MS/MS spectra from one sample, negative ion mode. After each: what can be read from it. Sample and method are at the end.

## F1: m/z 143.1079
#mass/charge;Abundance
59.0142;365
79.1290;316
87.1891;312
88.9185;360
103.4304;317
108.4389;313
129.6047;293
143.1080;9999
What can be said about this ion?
Composition C8H15O2-; not identified further. A better scan would help confirm this. Eluted at 54 s. Energy setting: 77.

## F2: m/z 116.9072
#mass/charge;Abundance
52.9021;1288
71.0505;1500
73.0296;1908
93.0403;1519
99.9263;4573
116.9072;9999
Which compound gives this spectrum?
Composition CCl3-; not identified further. A better scan would help confirm this. Eluted at 54 s. Energy setting: 77.

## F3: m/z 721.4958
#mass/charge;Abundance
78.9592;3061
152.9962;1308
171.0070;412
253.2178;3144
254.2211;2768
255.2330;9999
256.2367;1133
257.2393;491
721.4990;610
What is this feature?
Ion formula probably C38H72O10P-. Eluted at 52 s. Energy setting: 77.

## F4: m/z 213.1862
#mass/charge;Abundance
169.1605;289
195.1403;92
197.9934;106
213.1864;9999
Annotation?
Likely formula C13H26O2 ([M-H]-, ion C13H25O2-). Estimated probability 0.89. Eluted at 52 s. Energy setting: 77.
Annotated peaks: m/z 213.1864 C13H25O2- precursor; m/z 169.1605 C11H21O- loss of C2H4O

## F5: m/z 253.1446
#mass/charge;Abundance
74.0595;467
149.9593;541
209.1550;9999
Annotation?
Likely formula C14H22O4 ([M-H]-, ion C14H21O4-). Estimated probability 0.82. The spectrum may be mixed. Eluted at 54 s. Energy setting: 77.
Annotated peaks: m/z 209.1550 C13H21O2- loss of CO2
Ranked candidates for C14H22O4 [M-H]-: C=C1C(=O)OC(CCCCCCCC)C1C(=O)O 0.36; 4-methyl-2-octyl-5-oxo-2H-furan-3-carboxylic acid, CCCCCCCCC1OC(=O)C(C)=C1C(=O)O 0.03; something else 0.61

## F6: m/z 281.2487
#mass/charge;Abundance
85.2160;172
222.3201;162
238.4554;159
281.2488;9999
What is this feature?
Composition C18H33O2-; not identified further. A better scan would help confirm this. Eluted at 53 s. Energy setting: 77.

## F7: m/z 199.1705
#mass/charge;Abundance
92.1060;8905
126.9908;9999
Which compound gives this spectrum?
Composition C12H23O2-; not identified further. A better scan would help confirm this. Much of the strong signal is not assigned to this ion. Eluted at 51 s. Energy setting: 77.

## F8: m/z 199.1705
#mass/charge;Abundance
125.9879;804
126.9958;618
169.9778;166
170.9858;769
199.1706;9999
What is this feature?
Composition C12H23O2-; not identified further. Eluted at 49 s. Energy setting: 77.

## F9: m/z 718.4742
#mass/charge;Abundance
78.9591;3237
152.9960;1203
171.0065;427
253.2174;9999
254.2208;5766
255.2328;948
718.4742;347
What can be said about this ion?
Ion formula probably C38H70O10P-. Eluted at 49 s. Energy setting: 77.

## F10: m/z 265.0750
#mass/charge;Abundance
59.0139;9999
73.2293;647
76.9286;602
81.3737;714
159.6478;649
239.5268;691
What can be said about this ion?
Ion formula probably C10H17O6S-. A better scan would help confirm this. Estimated probability 0.89. Eluted at 53 s. Energy setting: 77.
Annotated peaks: m/z 59.0139 C2H3O2-

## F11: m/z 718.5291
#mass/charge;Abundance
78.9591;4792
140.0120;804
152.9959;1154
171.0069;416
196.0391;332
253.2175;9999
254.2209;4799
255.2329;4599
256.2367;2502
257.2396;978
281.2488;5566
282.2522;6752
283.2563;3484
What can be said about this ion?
Tentatively the lipid PE 34:1 (C39H76NO8P, [M-H]-). What was isolated is the M+2 isotope of that ion. Estimated probability 0.68. Eluted at 54 s. Energy setting: 77.

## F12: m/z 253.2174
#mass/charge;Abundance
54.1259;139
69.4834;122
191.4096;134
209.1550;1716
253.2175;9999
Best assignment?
Likely formula C16H30O2 ([M-H]-, ion C16H29O2-). A better scan would help confirm this. Estimated probability 0.73. Eluted at 55 s. Energy setting: 77.
Annotated peaks: m/z 253.2175 C16H29O2- precursor; m/z 209.1550 C13H21O2- loss of C3H8

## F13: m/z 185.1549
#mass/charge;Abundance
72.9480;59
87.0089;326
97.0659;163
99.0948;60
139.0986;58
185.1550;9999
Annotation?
Likely formula C11H22O2 ([M-H]-, ion C11H21O2-). Eluted at 51 s. Energy setting: 77.

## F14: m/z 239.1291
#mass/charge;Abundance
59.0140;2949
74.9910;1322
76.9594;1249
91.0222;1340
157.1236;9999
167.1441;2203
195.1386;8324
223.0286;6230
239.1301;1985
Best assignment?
Likely formula C13H20O4 ([M-H]-, ion C13H19O4-). Estimated probability 0.78. Eluted at 52 s. Energy setting: 77.
Annotated peaks: m/z 239.1301 C13H19O4- precursor; m/z 195.1386 C12H19O2- loss of CO2; m/z 167.1441 C11H19O- loss of C2O3; m/z 157.1236 C9H17O2- loss of C4H2O2; m/z 59.0140 C2H3O2-
Ranked candidates for C13H20O4 [M-H]-: 3-(1-hydroxynonylidene)oxolane-2,4-dione, CCCCCCCCC(O)=C1C(=O)COC1=O 0.10; 3-nonanoyloxolane-2,5-dione, CCCCCCCCC(=O)C1CC(=O)OC1=O 0.08; 2-heptyl-4-methyl-5-oxo-2H-furan-3-carboxylic acid, CCCCCCCC1OC(=O)C(C)=C1C(=O)O 0.03; something else 0.79

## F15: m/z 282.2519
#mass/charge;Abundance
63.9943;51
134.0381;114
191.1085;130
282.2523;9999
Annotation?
Composition C18H33O2-; not identified further. What was isolated is the M+1 isotope of that ion. Eluted at 51 s. Energy setting: 77.

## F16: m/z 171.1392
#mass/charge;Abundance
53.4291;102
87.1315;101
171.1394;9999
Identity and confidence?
Composition C10H19O2-; not identified further. A better scan would help confirm this. Eluted at 51 s. Energy setting: 77.

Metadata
Species: Escherichia coli
MS platform: Thermo Orbitrap Exploris 240
Dose: 4x MIC
Time: 0 h
Strain: clinical isolate
Material: bacterial cell pellet
Data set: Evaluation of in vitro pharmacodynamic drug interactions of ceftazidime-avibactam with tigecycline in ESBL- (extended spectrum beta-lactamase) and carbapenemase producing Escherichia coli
